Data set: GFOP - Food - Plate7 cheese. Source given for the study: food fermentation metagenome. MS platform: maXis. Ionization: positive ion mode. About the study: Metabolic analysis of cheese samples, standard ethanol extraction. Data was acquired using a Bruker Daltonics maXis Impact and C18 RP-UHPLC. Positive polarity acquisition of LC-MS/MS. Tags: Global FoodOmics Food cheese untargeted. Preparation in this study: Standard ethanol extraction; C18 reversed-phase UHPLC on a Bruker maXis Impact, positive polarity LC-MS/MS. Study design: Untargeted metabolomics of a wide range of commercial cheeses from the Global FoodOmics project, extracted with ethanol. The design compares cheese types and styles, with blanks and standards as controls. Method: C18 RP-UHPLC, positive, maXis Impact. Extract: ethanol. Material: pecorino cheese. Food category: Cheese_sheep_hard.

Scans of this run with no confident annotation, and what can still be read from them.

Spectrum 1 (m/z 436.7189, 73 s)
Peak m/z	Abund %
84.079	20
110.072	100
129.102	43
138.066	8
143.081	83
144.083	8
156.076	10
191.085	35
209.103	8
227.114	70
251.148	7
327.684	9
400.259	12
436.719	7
Low-mass fragments fit 156.076 C6H10N3O2+, 143.081 C6H11N2O2+. No confident formula. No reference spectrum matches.

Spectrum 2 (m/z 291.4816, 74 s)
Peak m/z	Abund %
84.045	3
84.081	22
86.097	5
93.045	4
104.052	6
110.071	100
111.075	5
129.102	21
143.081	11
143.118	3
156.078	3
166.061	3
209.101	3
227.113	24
Low-mass fragments fit 84.081 C5H10N+. No confident formula. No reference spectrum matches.

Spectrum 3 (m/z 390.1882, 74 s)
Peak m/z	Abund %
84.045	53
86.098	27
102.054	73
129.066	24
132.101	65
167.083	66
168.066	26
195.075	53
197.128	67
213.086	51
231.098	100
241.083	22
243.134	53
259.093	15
Tentatively Glu-Glu-Ile, CCC(C)C(NC(=O)C(CCC(=O)O)NC(=O)C(N)CCC(=O)O)C(=O)O or a related isomer (C16H27N3O8, [M+H]+).
Peak formulas, by exact mass: 259.093 = C10H15N2O6+; 243.134 = C11H19N2O4+; 241.083 = C10H13N2O5+; 231.098 = C9H15N2O5+; 213.086 = C9H13N2O4+; 197.128 = C10H17N2O2+; 195.075 = C9H11N2O3+; 168.066 = C8H10NO3+; 132.101 = C6H14NO2+; 129.066 = C5H9N2O2+; 102.054 = C4H8NO2+; 84.045 = C4H6NO+
Structure candidates for C16H27N3O8 [M+H]+, most likely first: 0.30 Glu-Glu-Leu, CC(C)CC(NC(=O)C(CCC(=O)O)NC(=O)C(N)CCC(=O)O)C(=O)O; 0.08 Glu-Glu-Ile, CCC(C)C(NC(=O)C(CCC(=O)O)NC(=O)C(N)CCC(=O)O)C(=O)O; 0.62 none of these

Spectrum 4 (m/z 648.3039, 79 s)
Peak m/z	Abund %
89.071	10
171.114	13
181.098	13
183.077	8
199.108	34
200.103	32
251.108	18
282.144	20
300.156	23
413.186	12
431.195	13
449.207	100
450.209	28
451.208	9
Ion C26H46N7O10S+, likely [M+H]+ of C26H45N7O10S; structure open.
Peak formulas, by exact mass: 449.207 = C18H33N4O7S+; 200.103 = C8H14N3O3+; 199.108 = C9H15N2O3+; 183.077 = C8H11N2O3+; 89.071 = C3H9N2O+
Structure candidates for C26H45N7O10S [M+H]+, most likely first: 0.12 CSCCC(NC(=O)C(NC(=O)C(NC(=O)C1CCCN1C(=O)C(CCC(N)=O)NC(=O)C(C)N)C(C)O)C(C)O)C(=O)O (in silico); 0.88 none of these

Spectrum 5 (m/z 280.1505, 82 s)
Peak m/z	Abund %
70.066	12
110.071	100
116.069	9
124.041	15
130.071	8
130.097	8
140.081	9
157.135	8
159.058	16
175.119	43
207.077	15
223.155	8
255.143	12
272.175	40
Low-mass fragments fit 130.097 C5H12N3O+. No confident formula. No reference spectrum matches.

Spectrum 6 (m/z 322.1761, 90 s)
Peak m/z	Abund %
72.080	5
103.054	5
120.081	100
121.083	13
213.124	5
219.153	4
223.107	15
[M+H]+ of C16H23N3O4; probably Val-Phe-Gly, CC(C)C(N)C(=O)NC(Cc1ccccc1)C(=O)NCC(=O)O or a near isomer. Class: Polypeptides.
Peak formulas, by exact mass: 223.107 = C11H15N2O3+; 213.124 = C10H17N2O3+; 120.081 = C8H10N+; 103.054 = C8H7+; 72.080 = C4H10N+
Structure candidates for C16H23N3O4 [M+H]+, most likely first: 0.71 Val-Phe-Gly, CC(C)C(N)C(=O)NC(Cc1ccccc1)C(=O)NCC(=O)O; 0.29 none of these

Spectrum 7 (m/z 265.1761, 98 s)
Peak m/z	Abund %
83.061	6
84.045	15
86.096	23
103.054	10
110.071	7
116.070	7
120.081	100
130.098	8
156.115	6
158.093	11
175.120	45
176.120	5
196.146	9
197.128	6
Low-mass fragments fit 116.070 C5H10NO2+, 86.096 C5H12N+. Tentative formulas, best first: C11H25N2O5+, score 0.29. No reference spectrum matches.

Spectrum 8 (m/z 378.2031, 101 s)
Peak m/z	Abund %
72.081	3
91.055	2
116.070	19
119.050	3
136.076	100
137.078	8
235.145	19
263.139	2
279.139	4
[M+H]+ of C19H27N3O5; probably Tyr-Val-Pro, CC(C)C(NC(=O)C(N)Cc1ccc(O)cc1)C(=O)N1CCCC1C(=O)O or a near isomer. Class: Carboxylic acids and derivatives.
Peak formulas, by exact mass: 235.145 = C13H19N2O2+; 136.076 = C8H10NO+; 116.070 = C5H10NO2+
Structure candidates for C19H27N3O5 [M+H]+, most likely first: 0.79 Tyr-Val-Pro, CC(C)C(NC(=O)C(N)Cc1ccc(O)cc1)C(=O)N1CCCC1C(=O)O; 0.21 none of these

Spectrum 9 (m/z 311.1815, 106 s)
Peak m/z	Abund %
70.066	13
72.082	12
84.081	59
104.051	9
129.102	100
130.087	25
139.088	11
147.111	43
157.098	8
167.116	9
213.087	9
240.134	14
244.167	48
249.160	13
Low-mass fragments fit 130.087 C6H12NO2+, 84.081 C5H10N+, 72.082 C4H10N+. No confident formula. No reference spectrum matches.

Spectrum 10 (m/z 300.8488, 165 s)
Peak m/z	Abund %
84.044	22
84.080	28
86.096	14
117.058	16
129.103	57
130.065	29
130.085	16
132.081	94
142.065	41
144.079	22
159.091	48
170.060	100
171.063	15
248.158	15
Low-mass fragments fit 86.096 C5H12N+, 84.080 C5H10N+, 84.044 C4H6NO+. No confident formula. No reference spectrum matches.

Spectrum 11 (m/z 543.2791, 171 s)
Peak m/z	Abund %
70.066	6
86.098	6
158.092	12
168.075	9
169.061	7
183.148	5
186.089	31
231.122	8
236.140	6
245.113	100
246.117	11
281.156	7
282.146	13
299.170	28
Low-mass fragments fit 158.092 C6H12N3O2+. No confident formula. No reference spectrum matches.

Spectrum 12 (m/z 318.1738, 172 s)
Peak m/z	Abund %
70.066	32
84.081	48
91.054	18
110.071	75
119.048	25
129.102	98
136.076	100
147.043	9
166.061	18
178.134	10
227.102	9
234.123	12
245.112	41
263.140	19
Low-mass fragments fit 129.102 C6H13N2O+, 91.054 C7H7+, 84.081 C5H10N+, 70.066 C4H8N+. No confident formula. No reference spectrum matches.

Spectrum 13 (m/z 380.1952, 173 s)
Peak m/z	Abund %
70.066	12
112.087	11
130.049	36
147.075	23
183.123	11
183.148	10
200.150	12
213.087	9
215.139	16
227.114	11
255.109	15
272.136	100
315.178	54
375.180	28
Low-mass fragments fit 147.075 C5H11N2O3+, 130.049 C5H8NO3+. No confident formula. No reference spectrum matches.

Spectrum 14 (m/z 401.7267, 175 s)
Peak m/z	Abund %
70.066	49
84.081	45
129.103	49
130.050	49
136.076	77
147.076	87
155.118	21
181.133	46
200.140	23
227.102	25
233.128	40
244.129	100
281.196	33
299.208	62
Low-mass fragments fit 147.076 C5H11N2O3+, 130.050 C5H8NO3+, 129.103 C6H13N2O+, 84.081 C5H10N+, 70.066 C4H8N+. No confident formula. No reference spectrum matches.

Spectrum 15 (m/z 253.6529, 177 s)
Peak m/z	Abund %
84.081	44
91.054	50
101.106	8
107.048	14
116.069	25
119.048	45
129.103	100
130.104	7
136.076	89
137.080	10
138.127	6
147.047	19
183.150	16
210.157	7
No confident formula. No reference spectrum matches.

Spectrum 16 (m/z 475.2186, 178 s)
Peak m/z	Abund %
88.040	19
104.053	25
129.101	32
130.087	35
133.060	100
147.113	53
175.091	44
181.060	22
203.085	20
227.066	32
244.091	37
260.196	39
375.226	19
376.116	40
Low-mass fragments fit 130.087 C6H12NO2+, 88.040 C3H6NO2+. No confident formula. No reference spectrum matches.

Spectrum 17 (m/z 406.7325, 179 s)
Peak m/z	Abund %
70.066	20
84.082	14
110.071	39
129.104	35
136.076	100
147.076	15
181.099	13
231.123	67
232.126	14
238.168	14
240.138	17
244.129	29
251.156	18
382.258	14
Low-mass fragments fit 147.076 C5H11N2O3+, 110.071 C5H8N3+. No confident formula. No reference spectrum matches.

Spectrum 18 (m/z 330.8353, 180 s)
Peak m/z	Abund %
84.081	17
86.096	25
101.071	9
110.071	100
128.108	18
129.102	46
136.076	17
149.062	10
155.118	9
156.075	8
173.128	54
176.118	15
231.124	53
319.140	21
Low-mass fragments fit 128.108 C7H14NO+, 101.071 C4H9N2O+, 86.096 C5H12N+, 84.081 C5H10N+. No confident formula. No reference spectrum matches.

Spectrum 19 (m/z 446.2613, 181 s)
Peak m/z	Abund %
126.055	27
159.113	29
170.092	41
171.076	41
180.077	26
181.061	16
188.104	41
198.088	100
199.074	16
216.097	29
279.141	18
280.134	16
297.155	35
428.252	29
Neutral losses: H2O to 428.252. Low-mass fragments fit 171.076 C7H11N2O3+, 126.055 C6H8NO2+. Tentative formulas, best first: C19H36N5O7+, score 0.33. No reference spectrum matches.

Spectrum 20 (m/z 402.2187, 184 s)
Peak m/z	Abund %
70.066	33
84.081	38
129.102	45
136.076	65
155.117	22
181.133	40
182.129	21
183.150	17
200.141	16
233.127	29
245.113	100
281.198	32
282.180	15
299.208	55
Low-mass fragments fit 84.081 C5H10N+, 70.066 C4H8N+. No confident formula. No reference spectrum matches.

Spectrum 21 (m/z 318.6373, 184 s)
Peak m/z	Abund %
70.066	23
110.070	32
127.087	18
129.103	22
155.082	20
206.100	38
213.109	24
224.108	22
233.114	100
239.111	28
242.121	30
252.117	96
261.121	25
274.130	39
Low-mass fragments fit 70.066 C4H8N+. No confident formula. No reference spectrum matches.

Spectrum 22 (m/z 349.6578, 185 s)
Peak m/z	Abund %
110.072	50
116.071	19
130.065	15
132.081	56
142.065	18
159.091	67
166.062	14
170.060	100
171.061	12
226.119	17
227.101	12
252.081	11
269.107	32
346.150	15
Low-mass fragments fit 142.065 C10H8N+, 132.081 C9H10N+, 130.065 C9H8N+, 116.071 C5H10NO2+. No confident formula. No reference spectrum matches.

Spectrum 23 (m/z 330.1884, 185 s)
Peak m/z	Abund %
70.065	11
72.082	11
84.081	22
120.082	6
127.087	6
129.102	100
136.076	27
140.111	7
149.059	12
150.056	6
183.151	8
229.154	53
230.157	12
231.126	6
Low-mass fragments fit 129.102 C6H13N2O+, 127.087 C6H11N2O+, 120.082 C8H10N+, 84.081 C5H10N+, 72.082 C4H10N+, 70.065 C4H8N+. No confident formula. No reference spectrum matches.

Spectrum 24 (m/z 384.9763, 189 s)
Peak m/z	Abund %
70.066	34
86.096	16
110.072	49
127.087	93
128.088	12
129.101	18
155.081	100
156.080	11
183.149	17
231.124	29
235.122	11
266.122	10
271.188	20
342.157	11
Low-mass fragments fit 156.080 C11H10N+, 127.087 C6H11N2O+, 86.096 C5H12N+. No confident formula. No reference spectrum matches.

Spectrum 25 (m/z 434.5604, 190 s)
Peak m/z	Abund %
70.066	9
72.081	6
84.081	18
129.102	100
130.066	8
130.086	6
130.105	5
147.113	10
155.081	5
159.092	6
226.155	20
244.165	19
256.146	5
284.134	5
Low-mass fragments fit 130.066 C9H8N+, 84.081 C5H10N+, 72.081 C4H10N+, 70.066 C4H8N+. No confident formula. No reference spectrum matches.

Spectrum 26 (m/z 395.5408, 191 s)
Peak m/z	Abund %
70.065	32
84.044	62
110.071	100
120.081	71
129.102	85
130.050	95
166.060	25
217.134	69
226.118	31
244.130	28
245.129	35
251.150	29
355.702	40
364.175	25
Low-mass fragments fit 130.050 C5H8NO3+, 120.081 C8H10N+, 110.071 C5H8N3+, 84.044 C4H6NO+, 70.065 C4H8N+. No confident formula. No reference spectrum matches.

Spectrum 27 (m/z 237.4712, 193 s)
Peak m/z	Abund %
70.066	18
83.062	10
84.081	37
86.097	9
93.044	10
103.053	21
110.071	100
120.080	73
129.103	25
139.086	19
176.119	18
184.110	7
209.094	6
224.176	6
No confident formula. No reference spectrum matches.

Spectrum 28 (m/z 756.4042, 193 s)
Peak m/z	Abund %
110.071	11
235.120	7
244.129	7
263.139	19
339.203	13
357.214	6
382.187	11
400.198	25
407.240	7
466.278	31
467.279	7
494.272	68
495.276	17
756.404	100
Ion C36H54N9O9+, likely [M+H]+ of C36H53N9O9; structure open.
Peak formulas, by exact mass: 756.404 = C36H54N9O9+ (precursor); 263.139 = C14H19N2O3+; 235.120 = C11H15N4O2+; 110.071 = C5H8N3+
Structure candidates for C36H53N9O9 [M+H]+, most likely first: 0.35 CCC(C)C(NC(=O)C(CCCCN)NC(=O)C(N)CC(=O)O)C(=O)NC(Cc1cnc[nH]1)C(=O)N1CCCC1C(=O)NC(Cc1ccccc1)C(=O)O; 0.03 CC(C)CC(NC(=O)C(CCCCN)NC(=O)C(N)CC(=O)O)C(=O)NC(Cc1cnc[nH]1)C(=O)N1CCCC1C(=O)NC(Cc1ccccc1)C(=O)O (in silico); 0.62 none of these

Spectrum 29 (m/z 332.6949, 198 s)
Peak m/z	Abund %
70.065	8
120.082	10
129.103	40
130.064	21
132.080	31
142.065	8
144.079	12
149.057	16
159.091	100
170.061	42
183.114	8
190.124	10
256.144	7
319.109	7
Low-mass fragments fit 132.080 C9H10N+, 130.064 C9H8N+, 129.103 C6H13N2O+, 70.065 C4H8N+. No confident formula. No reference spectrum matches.
